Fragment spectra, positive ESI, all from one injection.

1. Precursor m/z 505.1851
strong (>30%): 149.0595 [C9H9O2+] 147.0439 [C9H7O2+] 131.0489 [C9H7O+] 123.0438 [C7H7O2+]
medium (5-30%): 295.0961 [C18H15O4+] 293.0818 277.0870 269.0810 [C16H13O4+] 265.0861 [C17H13O3+] 237.0914 [C16H13O2+] 175.0759 [C11H11O2+] 173.0599 [C11H9O2+] 165.0544 [C9H9O3+] 163.0388 [C9H7O3+] 161.0595 [C10H9O2+] 145.0646 [C10H9O+] 139.0390 [C7H7O3+] 137.0233 [C7H5O3+]
Best ion formula, uncertain: C29H29O8+. RT 8.5 min.

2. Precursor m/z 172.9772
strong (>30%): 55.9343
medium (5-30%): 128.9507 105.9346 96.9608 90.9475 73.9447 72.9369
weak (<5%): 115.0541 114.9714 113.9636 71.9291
Reads as inorganic or metal-containing ion. RT 8.4 min.

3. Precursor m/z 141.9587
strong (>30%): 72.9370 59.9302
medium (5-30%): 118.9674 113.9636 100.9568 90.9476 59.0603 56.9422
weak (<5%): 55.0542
Reads as inorganic or metal-containing ion. RT 8.5 min.

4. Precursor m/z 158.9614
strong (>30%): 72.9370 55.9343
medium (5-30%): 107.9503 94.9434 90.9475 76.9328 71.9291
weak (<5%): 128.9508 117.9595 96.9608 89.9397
Reads as inorganic or metal-containing ion. RT 8.4 min.

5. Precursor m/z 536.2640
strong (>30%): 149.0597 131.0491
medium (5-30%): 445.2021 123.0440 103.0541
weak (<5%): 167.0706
Formula candidates: C31H38NO7+ (100% of fragment height). The first would be C31H37NO7 as [M+H]+. Assuming C31H38NO7+: main product ions: 149.0597 C9H9O2+, 131.0491 C9H7O+, 123.0440 C7H7O2+, 103.0541 C8H7+. RT 8.6 min.

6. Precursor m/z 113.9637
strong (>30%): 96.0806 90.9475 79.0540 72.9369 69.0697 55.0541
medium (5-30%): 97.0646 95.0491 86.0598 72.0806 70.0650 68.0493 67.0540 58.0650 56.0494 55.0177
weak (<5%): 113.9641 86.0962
Not annotated. RT 8.4 min.

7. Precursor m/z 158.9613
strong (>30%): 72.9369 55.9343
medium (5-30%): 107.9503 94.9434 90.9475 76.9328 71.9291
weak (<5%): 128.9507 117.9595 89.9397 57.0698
Reads as inorganic or metal-containing ion. RT 8.5 min.

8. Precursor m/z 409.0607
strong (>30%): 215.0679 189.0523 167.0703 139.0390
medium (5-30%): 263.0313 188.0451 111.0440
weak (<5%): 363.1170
Small ions: 167.0703 C9H11O3+, 139.0390 C7H7O3+, 111.0440 C6H7O2+. RT 8.4 min.

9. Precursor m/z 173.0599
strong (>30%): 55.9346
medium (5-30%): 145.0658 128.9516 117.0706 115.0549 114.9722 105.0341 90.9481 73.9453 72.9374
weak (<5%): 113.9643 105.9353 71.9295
Best ion formula, uncertain: C11H9O2+. This ion alone may not settle the call. Much of the strong signal is not assigned to this ion. RT 8.6 min.

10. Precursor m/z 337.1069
strong (>30%): 235.0761 [C16H11O2+ (loss of C4H6O3)] 199.0755 [C13H11O2+ (loss of C7H6O3)] 181.0648 [C13H9O+ (loss of C7H8O4)] 111.0076 [C5H3O3+]
medium (5-30%): 309.0768 267.0658 [C16H11O4+ (loss of C4H6O)] 263.0701 [C17H11O3+ (loss of C3H6O2)] 257.0455 249.0546 [C16H9O3+ (loss of C4H8O2)] 239.0711 223.0761 221.0608 211.0758 [C14H11O2+ (loss of C6H6O3)] 207.0808 [C15H11O+ (loss of C5H6O4)] 197.0596 [C13H9O2+ (loss of C7H8O3)] 193.0654 [C14H9O+ (loss of C6H8O4)] 153.0698 [C12H9+ (loss of C8H8O5)] 68.9969 [C3HO2+]
Best ion formula, uncertain: C20H17O5+. RT 8.3 min.
Structure candidates for C20H16O5 [M+H]+, most likely first: CCOC(=O)C1C2C#Cc3cc4oc(=O)c(C=O)cc4cc3CCC21: 0.14; Erylatissin B, CC1(C)C=Cc2cc(-c3coc4cc(O)ccc4c3=O)cc(O)c2O1: 0.04; CCOc1cccc2cc(-c3cc(=O)oc4cc(C)c(O)cc34)oc12: 0.03; not listed: 0.79

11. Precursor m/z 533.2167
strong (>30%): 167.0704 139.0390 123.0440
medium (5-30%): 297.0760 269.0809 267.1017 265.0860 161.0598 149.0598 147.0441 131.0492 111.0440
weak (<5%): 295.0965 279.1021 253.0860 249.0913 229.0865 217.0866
Formula candidates: C31H33O8+ (94% of fragment height). Assuming C31H33O8+: peaks explained: 297.0760 C17H13O5+, 295.0965 C18H15O4+, 279.1021 C18H15O3+, 269.0809 C16H13O4+, 267.1017 C17H15O3+, 265.0860 C17H13O3+, 253.0860 C16H13O3+, 249.0913 C17H13O2+, 229.0865 C14H13O3+, 217.0866 C13H13O3+, 167.0704 C9H11O3+, 161.0598 C10H9O2+, 149.0598 C9H9O2+, 147.0441 C9H7O2+, 139.0390 C7H7O3+, 131.0492 C9H7O+, 123.0440 C7H7O2+, 111.0440 C6H7O2+. RT 8.4 min.

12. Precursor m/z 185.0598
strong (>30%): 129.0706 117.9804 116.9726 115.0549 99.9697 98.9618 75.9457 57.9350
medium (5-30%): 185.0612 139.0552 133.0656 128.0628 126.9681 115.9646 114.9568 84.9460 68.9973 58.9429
Best ion formula, uncertain: C12H9O2+. Much of the strong signal is not assigned to this ion. RT 8.5 min.

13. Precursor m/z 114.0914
strong (>30%): 114.0912 [C6H12NO+ (precursor)] 90.9475 79.0540 [C6H7+ (loss of H2O + NH3)] 72.9369 69.0697 [C5H9+ (loss of CH3NO)] 55.0541 [C4H7+ (loss of C2H5NO)]
medium (5-30%): 97.0646 [C6H9O+ (loss of NH3)] 96.0806 [C6H10N+ (loss of H2O)] 95.0489 86.0598 [C4H8NO+ (loss of C2H4)] 72.0806 [C4H10N+ (loss of C2H2O)] 70.0650 [C4H8N+ (loss of C2H4O)] 68.0493 [C4H6N+ (loss of C2H6O)] 67.0540 [C5H7+ (loss of CH5NO)] 58.0650 [C3H8N+ (loss of C3H4O)] 56.0494 [C3H6N+ (loss of C3H6O)] 55.0178 [C3H3O+ (loss of C3H9N)]
weak (<5%): 86.0963 [C5H12N+ (loss of CO)]
Ion C6H12NO+, likely [M+H]+ of C6H11NO; structure open. RT 8.6 min.
Structure candidates, most likely first: Caprolactam, OC1=NCCCCC1 as [M+H]+: 0.12; Aminocaproic acid, NCCCCCC(=O)O as [M+H-H2O]+: 0.04; Leucine, CC(C)CC(N)C(=O)O as [M+H-H2O]+: 0.04; 3-iminohexan-2-one, CCCC(=N)C(C)=O as [M+H]+: 0.03; not listed: 0.77

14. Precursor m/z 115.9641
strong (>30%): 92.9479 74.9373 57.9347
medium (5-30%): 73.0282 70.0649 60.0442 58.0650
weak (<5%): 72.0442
Probably not a sample metabolite as such: nickel adduct ion, NiC2H4NO+. RT 8.5 min.

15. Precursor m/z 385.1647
strong (>30%): 293.0815 265.0865 [C17H13O3+ (loss of C5H12O3)] 247.0757 241.0861 [C15H13O3+ (loss of C7H12O3)] 237.0917 [C16H13O2+ (loss of C6H12O4)] 235.0762 223.0760 [C15H11O2+ (loss of C7H14O4)] 219.0808 [C16H11O+ (loss of C6H14O5)] 175.0755 [C11H11O2+] 173.0598 [C11H9O2+] 167.0704 [C9H11O3+] 163.0392 [C9H7O3+] 161.0596 [C10H9O2+] 147.0806 [C10H11O+] 147.0441 [C9H7O2+] 135.0440 [C8H7O2+] 123.0440 [C7H7O2+] 119.0491 [C8H7O+]
Best ion formula, uncertain: C22H25O6+. RT 8.6 min.

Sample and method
Source: Piper
Instrument: Orbitrap ID-X
Preparation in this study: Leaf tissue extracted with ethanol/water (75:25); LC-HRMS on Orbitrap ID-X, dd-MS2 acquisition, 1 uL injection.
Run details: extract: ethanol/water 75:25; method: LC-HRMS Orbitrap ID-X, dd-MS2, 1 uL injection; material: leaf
Dataset: Piper Plants LC-HRMS Screening
Tags: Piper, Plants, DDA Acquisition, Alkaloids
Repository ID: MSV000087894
